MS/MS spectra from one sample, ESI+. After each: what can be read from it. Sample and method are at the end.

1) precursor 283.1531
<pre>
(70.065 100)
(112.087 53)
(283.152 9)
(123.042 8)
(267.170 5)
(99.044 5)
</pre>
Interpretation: By mass alone: 112.087 C5H10N3+, 70.065 C4H8N+. Possible markers: 70.065 (proline immonium). Formula: undetermined. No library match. Eluted at 163 s.

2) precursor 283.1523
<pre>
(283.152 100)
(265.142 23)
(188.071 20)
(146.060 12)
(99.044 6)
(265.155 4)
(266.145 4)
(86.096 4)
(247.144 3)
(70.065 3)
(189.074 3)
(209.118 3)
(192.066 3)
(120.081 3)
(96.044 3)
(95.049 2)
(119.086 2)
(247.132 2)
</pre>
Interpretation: Precursor loses H2O to 265.142, 2 H2O to 247.132. By mass alone: 120.081 C8H10N+, 119.086 C9H11+, 99.044 C5H7O2+, 96.044 C5H6NO+, 95.049 C6H7O+, 86.096 C5H12N+, 70.065 C4H8N+. Possible markers: 86.096 (leucine or isoleucine immonium). Formula: undetermined. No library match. Eluted at 142 s.

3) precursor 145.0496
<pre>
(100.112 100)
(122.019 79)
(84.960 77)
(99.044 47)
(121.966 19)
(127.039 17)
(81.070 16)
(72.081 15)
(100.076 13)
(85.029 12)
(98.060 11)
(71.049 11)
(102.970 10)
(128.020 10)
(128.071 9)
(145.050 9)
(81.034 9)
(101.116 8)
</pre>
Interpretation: Precursor loses H2O to 127.039, CH2O2 to 99.044, C2H4O2 to 85.029, C2H2O3 to 71.049. The ion is C6H9O4+. Much of the strong signal is not assigned to this ion. Eluted at 107 s.

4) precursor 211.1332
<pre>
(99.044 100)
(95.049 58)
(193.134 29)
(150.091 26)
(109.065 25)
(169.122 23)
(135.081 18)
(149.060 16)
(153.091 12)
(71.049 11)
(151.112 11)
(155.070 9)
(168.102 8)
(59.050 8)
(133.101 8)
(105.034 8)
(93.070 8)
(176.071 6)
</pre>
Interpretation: Precursor loses C2H2O to 169.122, C2H4O2 to 151.112. C12H19O3+; most likely C12H18O3 as [M+H]+. No structure assigned. Eluted at 125 s.

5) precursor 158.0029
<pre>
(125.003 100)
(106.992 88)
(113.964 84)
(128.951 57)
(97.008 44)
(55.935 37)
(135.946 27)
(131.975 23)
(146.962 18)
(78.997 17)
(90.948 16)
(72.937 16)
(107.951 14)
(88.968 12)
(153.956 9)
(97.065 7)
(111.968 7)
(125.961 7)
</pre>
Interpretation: Reads as iron adduct ion (FeC5H10O2+). Eluted at 116 s.

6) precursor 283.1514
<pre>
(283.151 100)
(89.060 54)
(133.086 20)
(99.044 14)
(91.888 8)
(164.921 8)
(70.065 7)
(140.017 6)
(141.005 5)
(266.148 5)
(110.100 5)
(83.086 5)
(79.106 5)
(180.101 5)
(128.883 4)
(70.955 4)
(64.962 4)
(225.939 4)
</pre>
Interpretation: By mass alone: 133.086 C6H13O3+, 99.044 C5H7O2+, 89.060 C4H9O2+, 83.086 C6H11+, 70.065 C4H8N+. Possible markers: 133.086 (polyethylene glycol unit), 89.060 (polyethylene glycol unit). Formula: undetermined. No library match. Eluted at 109 s.

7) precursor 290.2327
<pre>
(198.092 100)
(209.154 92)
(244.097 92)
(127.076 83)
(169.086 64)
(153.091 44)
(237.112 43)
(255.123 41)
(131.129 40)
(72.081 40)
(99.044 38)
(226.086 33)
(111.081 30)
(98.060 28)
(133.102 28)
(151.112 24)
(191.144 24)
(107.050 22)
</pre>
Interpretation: Main product ions: 209.154 C13H21O2+, 153.091 C9H13O2+, 133.102 C10H13+, 127.076 C7H11O2+, 111.081 C7H11O+, 99.044 C5H7O2+. Ion formula probably C15H32NO4+. Eluted at 153 s.

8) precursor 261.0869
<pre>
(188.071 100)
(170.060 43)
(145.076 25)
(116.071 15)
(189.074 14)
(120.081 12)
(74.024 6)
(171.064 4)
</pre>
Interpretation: Peaks explained: 188.071 C11H10NO2+, 170.060 C11H8NO+, 145.076 C9H9N2+, 120.081 C8H10N+, 74.024 C2H4NO2+. [M+H]+ of C13H12N2O4; best candidate, uncertain: O=C(O)C1Cc2c([nH]c3ccccc23)C(C(=O)O)N1. Eluted at 113 s.
Possible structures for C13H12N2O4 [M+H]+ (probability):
- O=C(O)C1Cc2c([nH]c3ccccc23)C(C(=O)O)N1 0.70
- something else 0.30

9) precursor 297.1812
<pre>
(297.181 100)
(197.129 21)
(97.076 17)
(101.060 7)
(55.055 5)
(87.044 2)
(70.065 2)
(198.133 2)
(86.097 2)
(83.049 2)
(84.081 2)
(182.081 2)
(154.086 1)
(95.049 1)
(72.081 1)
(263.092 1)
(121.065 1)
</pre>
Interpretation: Ion formula probably C15H25N2O4+. Eluted at 128 s.

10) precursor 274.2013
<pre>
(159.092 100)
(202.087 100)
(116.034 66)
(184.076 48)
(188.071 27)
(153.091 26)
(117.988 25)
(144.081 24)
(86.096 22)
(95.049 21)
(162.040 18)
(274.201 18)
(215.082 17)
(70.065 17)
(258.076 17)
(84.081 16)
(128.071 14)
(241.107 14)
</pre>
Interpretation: By mass alone: 159.092 C10H11N2+, 128.071 C6H10NO2+, 116.034 C4H6NO3+, 86.096 C5H12N+, 84.081 C5H10N+, 70.065 C4H8N+. Possible markers: 159.092 (tryptophan immonium), 84.081 (lysine or pipecolate immonium), 70.065 (proline immonium). Formula: undetermined. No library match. Eluted at 124 s.

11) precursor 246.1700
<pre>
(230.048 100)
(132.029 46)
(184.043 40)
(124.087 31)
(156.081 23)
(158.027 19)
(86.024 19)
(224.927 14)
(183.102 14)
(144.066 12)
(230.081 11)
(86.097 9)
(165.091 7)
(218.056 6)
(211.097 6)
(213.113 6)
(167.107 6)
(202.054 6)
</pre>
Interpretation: The ion is C12H24NO4+. This scan alone may not settle the call. Much of the strong signal is not assigned to this ion. Eluted at 114 s.

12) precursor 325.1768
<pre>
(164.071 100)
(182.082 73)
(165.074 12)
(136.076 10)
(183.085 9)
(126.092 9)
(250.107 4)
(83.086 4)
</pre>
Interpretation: Ion formula probably C16H25N2O5+. This scan alone may not settle the call. Eluted at 161 s.

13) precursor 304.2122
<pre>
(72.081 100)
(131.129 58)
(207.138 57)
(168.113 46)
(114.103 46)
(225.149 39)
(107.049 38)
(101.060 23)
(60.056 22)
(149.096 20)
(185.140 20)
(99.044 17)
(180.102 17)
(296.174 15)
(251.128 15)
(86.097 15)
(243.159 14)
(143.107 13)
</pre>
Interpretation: Ion formula probably C15H30NO5+. This scan alone may not settle the call. Eluted at 148 s.

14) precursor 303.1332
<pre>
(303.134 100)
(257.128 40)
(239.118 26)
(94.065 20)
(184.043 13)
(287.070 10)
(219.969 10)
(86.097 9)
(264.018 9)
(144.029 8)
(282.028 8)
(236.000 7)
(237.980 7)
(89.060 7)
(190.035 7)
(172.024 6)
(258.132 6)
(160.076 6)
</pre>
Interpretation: Precursor loses CH2O2 to 257.128, CH2O2 + H2O to 239.118. By mass alone: 94.065 C6H8N+, 89.060 C4H9O2+, 86.097 C5H12N+. Possible markers: 89.060 (polyethylene glycol unit), 86.097 (leucine or isoleucine immonium). Candidate ion formulas, none certain: C16H19N2O4+ (score 0.71, explains 54%). If right, neutral C16H18N2O4, [M+H]+. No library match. Eluted at 115 s.

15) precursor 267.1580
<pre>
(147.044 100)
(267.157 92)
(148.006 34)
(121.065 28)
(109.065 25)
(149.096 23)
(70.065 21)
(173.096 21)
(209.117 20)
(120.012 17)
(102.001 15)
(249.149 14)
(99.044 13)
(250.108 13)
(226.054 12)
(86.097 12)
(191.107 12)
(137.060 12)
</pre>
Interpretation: Precursor loses H2O to 249.149. By mass alone: 149.096 C10H13O+, 137.060 C8H9O2+, 121.065 C8H9O+, 109.065 C7H9O+, 99.044 C5H7O2+, 86.097 C5H12N+, 70.065 C4H8N+. Possible markers: 70.065 (proline immonium). Formula: undetermined. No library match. Eluted at 145 s.
